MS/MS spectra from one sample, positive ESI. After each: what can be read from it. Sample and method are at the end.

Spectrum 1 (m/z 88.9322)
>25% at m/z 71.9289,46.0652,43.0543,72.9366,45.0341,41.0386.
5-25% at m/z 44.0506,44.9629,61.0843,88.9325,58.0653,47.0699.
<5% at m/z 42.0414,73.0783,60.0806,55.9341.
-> Likely iron adduct ion: FeHO2+. Confidence 0.97.

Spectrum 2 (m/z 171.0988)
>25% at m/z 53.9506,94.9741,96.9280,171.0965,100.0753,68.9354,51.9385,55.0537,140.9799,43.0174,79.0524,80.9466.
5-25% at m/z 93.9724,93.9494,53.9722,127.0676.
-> Low-mass fragments fit 100.0753 C5H10NO+.

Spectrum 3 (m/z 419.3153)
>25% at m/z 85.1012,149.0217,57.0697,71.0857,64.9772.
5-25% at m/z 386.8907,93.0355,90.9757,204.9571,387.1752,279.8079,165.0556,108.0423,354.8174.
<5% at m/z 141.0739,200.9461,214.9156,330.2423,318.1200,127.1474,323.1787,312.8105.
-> Tentative composition C26H43O4+. This spectrum alone may not be enough to confirm it. Confidence 0.75.
Assigned peaks: 57.0697 = C4H9+; 71.0857 = C5H11+; 85.1012 = C6H13+; 127.1474 = C9H19+

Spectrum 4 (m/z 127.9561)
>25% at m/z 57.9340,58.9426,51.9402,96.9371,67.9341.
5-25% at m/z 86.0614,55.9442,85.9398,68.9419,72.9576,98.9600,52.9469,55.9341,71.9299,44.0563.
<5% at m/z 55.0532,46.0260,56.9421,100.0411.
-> Reads as inorganic or metal-containing ion. Confidence 0.80.

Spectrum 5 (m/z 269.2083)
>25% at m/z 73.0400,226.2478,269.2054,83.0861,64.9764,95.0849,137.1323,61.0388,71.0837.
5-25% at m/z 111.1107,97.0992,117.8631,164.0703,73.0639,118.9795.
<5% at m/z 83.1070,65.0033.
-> Not annotated.

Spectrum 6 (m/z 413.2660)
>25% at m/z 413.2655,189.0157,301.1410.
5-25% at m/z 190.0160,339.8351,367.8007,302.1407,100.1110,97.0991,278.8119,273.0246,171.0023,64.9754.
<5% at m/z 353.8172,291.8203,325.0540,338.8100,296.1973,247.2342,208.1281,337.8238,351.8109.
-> Tentatively Dioctyl Phthalate, CCCCCCCCOC(=O)c1ccccc1C(=O)OCCCCCCCC or a related isomer (C24H38O4, [M+Na]+).

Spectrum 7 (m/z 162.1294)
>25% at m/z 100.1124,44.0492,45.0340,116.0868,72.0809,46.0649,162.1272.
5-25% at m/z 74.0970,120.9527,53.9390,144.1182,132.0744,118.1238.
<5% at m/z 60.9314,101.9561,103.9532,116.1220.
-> Neutral losses: C2H6O to 116.0868. Low-mass fragments fit 72.0809 C4H10N+, 46.0649 C2H8N+, 44.0492 C2H6N+.

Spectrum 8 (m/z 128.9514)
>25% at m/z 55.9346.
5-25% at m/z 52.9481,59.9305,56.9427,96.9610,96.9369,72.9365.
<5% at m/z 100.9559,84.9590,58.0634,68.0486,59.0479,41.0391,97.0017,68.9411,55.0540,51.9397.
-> Reads as inorganic or metal-containing ion. Confidence 0.80.

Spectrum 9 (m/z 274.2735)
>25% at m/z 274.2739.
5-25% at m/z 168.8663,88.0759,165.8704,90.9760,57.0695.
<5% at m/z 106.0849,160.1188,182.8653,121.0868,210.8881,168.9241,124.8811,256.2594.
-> The ion is C16H36NO2+.

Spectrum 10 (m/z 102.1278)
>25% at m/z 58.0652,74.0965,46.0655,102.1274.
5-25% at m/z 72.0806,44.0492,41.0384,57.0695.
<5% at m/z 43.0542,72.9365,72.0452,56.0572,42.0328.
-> [M+H]+ of C6H15N, probably Triethylamine, CCN(CC)CC. Confidence 0.80.
Structure candidates for C6H15N [M+H]+, most likely first: Triethylamine, CCN(CC)CC: 80%; none of these: 20%
Assigned peaks: 41.0384 = C3H5+ (loss of C3H11N); 44.0492 = C2H6N+ (loss of C4H10); 46.0655 = C2H8N+ (loss of C4H8); 57.0695 = C4H9+ (loss of C2H7N); 58.0652 = C3H8N+ (loss of C3H8); 72.0806 = C4H10N+ (loss of C2H6); 74.0965 = C4H12N+ (loss of C2H4); 102.1274 = C6H16N+ precursor

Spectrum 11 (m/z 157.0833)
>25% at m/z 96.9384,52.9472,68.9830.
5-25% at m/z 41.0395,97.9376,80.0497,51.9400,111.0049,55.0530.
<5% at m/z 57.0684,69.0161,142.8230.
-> Reads as inorganic or metal-containing ion. Confidence 0.80.

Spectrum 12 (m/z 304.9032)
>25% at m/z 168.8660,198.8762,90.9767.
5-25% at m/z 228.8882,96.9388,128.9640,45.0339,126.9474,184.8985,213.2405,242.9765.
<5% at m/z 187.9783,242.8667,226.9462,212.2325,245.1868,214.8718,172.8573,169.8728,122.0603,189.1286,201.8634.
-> Reads as inorganic or metal-containing ion. Confidence 0.80.

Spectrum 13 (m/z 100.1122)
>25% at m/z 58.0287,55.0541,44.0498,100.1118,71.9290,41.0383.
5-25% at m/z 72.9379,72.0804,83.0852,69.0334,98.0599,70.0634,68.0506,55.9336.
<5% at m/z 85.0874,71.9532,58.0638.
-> Ion C6H14N+, likely [M+H]+ of C6H13N; structure open. Confidence 0.96.
Structure candidates for C6H13N [M+H]+, most likely first: CC1CCCCN1: 13%; Cyclohexylamine, NC1CCCCC1: 6%; 2,5-dimethylpyrrolidine, CC1CCC(C)N1: 3%; none of these: 78%
Assigned peaks: 41.0383 = C3H5+ (loss of C3H9N); 44.0498 = C2H6N+ (loss of C4H8); 55.0541 = C4H7+ (loss of C2H7N); 72.0804 = C4H10N+ (loss of C2H4); 83.0852 = C6H11+ (loss of NH3); 100.1118 = C6H14N+ precursor

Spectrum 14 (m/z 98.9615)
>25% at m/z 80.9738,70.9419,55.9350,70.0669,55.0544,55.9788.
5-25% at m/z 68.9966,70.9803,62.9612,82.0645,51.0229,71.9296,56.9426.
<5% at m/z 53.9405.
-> Reads as inorganic or metal-containing ion. Confidence 0.65.

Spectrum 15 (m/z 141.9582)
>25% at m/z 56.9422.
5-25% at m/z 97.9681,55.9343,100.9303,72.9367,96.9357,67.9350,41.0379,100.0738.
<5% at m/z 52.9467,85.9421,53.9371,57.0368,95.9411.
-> Reads as inorganic or metal-containing ion. Confidence 0.80.

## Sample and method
Species: Homo sapiens
Acquired on: 6545 Q-TOF LC/MS
Title: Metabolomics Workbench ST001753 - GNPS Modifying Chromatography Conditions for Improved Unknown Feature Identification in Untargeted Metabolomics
